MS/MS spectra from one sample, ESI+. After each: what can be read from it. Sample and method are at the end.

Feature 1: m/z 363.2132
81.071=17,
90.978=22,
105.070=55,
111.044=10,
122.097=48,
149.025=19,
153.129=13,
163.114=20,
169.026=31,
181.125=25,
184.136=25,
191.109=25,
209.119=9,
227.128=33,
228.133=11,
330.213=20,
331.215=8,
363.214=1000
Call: Tentative composition C19H32NaO5+. A better scan would help confirm this. Eluted at 4.6 min.

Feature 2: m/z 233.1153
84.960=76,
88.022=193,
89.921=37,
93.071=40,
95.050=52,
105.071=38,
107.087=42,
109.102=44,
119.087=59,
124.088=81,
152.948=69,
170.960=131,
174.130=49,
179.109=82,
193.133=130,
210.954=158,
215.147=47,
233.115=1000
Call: The ion is C12H18NaO3+. Another ion of the same compound would help confirm this. Eluted at 4.3 min.

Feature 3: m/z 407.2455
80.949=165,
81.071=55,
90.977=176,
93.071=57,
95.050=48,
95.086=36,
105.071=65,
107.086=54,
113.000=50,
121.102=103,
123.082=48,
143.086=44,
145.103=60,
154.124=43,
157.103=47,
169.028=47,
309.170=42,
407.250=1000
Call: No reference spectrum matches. Formula: undetermined. Low-mass fragments fit 143.086 C11H11+, 121.102 C9H13+, 107.086 C8H11+, 105.071 C8H9+, 95.086 C7H11+, 95.050 C6H7O+, 93.071 C7H9+, 81.071 C6H9+. Eluted at 4.5 min.

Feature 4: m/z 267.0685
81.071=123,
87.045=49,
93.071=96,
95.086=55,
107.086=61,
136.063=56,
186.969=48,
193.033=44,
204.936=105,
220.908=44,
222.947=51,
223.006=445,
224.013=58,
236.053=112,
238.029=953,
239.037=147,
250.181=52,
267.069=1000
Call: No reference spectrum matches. Tentative formulas, best first: C13H15O4S+ 0.58. The first would be C13H14O4S as [M+H]+. If C13H15O4S+: fragments: 239.037 C11H11O4S+, 223.006 C10H7O4S+, 107.086 C8H11+, 95.086 C7H11+, 93.071 C7H9+, 87.045 C4H7O2+, 81.071 C6H9+. Precursor loses C2H4 to 239.037. Eluted at 4.1 min.

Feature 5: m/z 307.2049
79.055=317 = C6H7+,
81.070=568 = C6H9+,
95.050=440 = C6H7O+,
95.086=324 = C7H11+,
105.070=1000 = C8H9+,
107.087=321,
109.101=786 = C8H13+,
119.086=547 = C9H11+,
131.087=409,
133.101=865 = C10H13+,
143.086=554 = C11H11+,
145.103=456,
157.103=320,
159.119=311,
169.103=324,
173.135=328,
197.135=386,
221.135=334
Call: Tentative composition C22H27O+. A better scan would help confirm this. (p = 0.79). Eluted at 4.6 min.

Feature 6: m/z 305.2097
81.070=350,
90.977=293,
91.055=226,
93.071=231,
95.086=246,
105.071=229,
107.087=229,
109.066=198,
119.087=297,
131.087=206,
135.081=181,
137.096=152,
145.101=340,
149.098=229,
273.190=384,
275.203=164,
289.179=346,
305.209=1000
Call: The ion is C19H29O3+. A better scan would help confirm this. Eluted at 4.4 min.

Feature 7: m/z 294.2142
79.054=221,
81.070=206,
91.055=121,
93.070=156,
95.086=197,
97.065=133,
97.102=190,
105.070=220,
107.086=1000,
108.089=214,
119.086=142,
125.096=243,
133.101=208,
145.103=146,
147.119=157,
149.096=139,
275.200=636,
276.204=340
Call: The ion is C18H29O3+. The selected precursor is its M+1 isotope peak. (p = 0.98). Eluted at 4.4 min.

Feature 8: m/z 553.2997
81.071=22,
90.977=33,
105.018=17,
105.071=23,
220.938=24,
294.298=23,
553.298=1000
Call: The ion is C27H46NaO10+. Another ion of the same compound would help confirm this. Eluted at 4.5 min.

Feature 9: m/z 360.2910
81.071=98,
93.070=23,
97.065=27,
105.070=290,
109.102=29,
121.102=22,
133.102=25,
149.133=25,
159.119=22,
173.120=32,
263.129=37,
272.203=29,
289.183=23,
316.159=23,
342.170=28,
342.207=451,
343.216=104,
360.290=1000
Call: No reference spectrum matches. Formula: undetermined. Low-mass fragments fit 133.102 C10H13+, 109.102 C8H13+, 105.070 C8H9+, 97.065 C6H9O+, 93.070 C7H9+, 81.071 C6H9+. Eluted at 4.5 min.

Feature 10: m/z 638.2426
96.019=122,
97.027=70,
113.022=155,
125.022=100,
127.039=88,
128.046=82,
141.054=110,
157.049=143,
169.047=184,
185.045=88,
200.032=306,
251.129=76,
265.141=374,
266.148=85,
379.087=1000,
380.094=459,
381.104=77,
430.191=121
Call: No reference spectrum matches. Tentative formulas, best first: C25H40N3O16+ 0.08. Eluted at 3.7 min.

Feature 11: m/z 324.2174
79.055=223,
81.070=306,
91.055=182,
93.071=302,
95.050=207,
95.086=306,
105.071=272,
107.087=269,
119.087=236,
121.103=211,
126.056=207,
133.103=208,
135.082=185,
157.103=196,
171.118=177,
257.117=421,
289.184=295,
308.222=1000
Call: Tentative composition C18H30NO4+. Eluted at 4.5 min.

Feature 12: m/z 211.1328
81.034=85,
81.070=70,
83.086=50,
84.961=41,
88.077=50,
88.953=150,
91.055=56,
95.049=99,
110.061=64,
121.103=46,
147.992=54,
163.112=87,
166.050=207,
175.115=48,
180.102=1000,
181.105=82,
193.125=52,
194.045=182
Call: C12H19O3+; most likely C12H18O3 as [M+H]+. No structure assigned. Some main peaks are unassigned, so the spectrum may be mixed. Eluted at 3.8 min.

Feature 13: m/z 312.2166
81.071=109,
88.112=623 = C5H14N+,
95.087=126,
109.030=186,
133.103=121,
161.097=201 = C11H13O+,
179.107=242 = C11H15O2+,
189.092=183,
207.102=440,
225.112=149 = C12H17O4+ (C5H13N lost),
238.144=212 = C13H20NO3+ (C4H10O lost),
248.205=139,
248.901=231,
266.916=162,
276.196=212 = C17H26NO2+ (2 H2O lost),
294.206=1000 = C17H28NO3+ (H2O lost),
295.210=251,
312.221=253
Call: C17H30NO4+; most likely C17H29NO4 as [M+H]+. No structure assigned. (p = 0.77). Eluted at 3.9 min.

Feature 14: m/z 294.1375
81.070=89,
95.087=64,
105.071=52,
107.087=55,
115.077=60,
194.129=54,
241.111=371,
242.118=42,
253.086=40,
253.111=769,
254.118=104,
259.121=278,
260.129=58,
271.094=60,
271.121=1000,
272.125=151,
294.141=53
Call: Reads as metal adduct ion. (p = 0.64). Eluted at 3.8 min.

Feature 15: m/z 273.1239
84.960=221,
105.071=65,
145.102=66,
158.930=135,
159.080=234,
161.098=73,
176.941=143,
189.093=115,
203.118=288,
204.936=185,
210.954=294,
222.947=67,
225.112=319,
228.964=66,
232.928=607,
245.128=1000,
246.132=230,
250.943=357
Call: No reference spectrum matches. Formula: undetermined. Precursor loses CO to 245.128. Low-mass fragments fit 105.071 C8H9+. Eluted at 3.7 min.

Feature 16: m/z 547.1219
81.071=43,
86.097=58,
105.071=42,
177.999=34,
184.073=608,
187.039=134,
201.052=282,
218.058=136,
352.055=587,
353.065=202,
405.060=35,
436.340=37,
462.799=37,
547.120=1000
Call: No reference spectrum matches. Formula: undetermined. Low-mass fragments fit 86.097 C5H12N+, 81.071 C6H9+. Eluted at 3.9 min.

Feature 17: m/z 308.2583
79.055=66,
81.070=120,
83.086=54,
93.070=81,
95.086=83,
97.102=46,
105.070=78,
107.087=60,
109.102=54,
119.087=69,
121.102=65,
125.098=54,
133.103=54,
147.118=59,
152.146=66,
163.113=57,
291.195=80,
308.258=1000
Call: Tentative composition C19H34NO2+. A better scan would help confirm this. Eluted at 4.4 min.

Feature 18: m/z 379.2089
81.071=40 = C6H9+,
135.043=78 = C8H7O2+,
136.054=41,
195.101=41 = C11H15O3+,
219.099=1000 = C11H16NaO3+,
220.106=143,
251.162=163 = C13H24NaO3+,
269.176=65,
293.141=42,
379.208=640 = precursor
Call: Tentative composition C19H32NaO6+. Another ion of the same compound would help confirm this. (p = 0.73). Eluted at 4.7 min.

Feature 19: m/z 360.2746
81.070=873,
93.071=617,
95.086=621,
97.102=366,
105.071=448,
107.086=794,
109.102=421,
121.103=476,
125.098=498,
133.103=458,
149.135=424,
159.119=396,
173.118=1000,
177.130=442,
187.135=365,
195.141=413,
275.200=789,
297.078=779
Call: The ion is C19H38NO5+. A better scan would help confirm this. Eluted at 4.3 min.

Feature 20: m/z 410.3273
88.076=59 = C4H10NO+,
88.113=41 = C5H14N+,
102.092=52,
105.071=48,
158.154=1000 = C9H20NO+,
159.158=100,
254.211=137 = C15H28NO2+,
286.237=729 = C16H32NO3+,
287.241=152
Call: Tentative composition C24H44NO4+. A better scan would help confirm this. (p = 0.82). Eluted at 4.6 min.

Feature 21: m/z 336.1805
88.113=62 = C5H14N+,
123.118=34 = C9H15+,
173.062=34,
203.072=36 = C15H9N+•,
207.068=48,
221.083=31 = C15H11NO+•,
232.931=87,
234.115=35,
248.095=67,
249.075=121 = C13H13O5+ (C5H13N lost),
261.174=30 = C16H23NO2+•,
262.107=157 = C14H16NO4+ (C4H10O lost),
290.178=83,
292.195=77,
305.166=31,
318.170=112 = C18H24NO4+ (H2O lost),
321.086=30,
336.180=1000 = precursor
Call: C18H26NO5+; most likely C18H25NO5 as [M+H]+. No structure assigned. (p = 0.80). Eluted at 4.0 min.

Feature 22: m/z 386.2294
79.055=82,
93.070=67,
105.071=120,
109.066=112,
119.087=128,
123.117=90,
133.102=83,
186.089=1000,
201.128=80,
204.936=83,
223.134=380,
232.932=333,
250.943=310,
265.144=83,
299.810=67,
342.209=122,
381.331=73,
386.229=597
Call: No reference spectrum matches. Formula: undetermined. Low-mass fragments fit 133.102 C10H13+, 123.117 C9H15+, 105.071 C8H9+, 93.070 C7H9+, 79.055 C6H7+. Eluted at 3.7 min.

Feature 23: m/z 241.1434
79.055=115 = C6H7+,
81.071=150 = C6H9+,
91.054=466 = C7H7+,
93.071=122 = C7H9+,
95.086=111 = C7H11+,
103.076=115 = C5H11O2+,
107.050=114 = C7H7O+,
107.087=138,
111.044=299 = C6H7O2+,
131.087=116,
135.118=116,
145.103=212,
163.112=271 = C11H15O+ (C2H6O3 lost),
173.098=158,
209.117=1000 = C12H17O3+ (CH4O lost),
210.121=253,
227.131=137,
241.146=146
Call: C13H21O4+; most likely C13H20O4 as [M+H]+. No structure assigned. A better scan would help confirm this. (p = 0.88). Eluted at 4.5 min.

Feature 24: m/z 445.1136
313.070=185 = C17H13O6+,
323.055=231 = C18H11O6+,
324.062=72,
339.052=137 = C18H11O7+,
395.076=1000 = C21H15O8+ (CH6O2 lost),
396.080=311,
413.093=73
Call: Tentative composition C22H21O10+. (p = 0.68). Eluted at 4.0 min.

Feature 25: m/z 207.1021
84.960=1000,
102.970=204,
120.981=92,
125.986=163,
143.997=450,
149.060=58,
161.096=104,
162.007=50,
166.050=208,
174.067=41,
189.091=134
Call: Tentative composition C12H15O3+. Some main peaks are unassigned, so the spectrum may be mixed. Eluted at 3.7 min.

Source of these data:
Source: Zea mays with Bacillus subtilis
Instrument: Q-Exactive
Preparation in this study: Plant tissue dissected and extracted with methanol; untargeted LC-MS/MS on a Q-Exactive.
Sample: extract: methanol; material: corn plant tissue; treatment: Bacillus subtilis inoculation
Title: Corn-Bacillus Interaction V
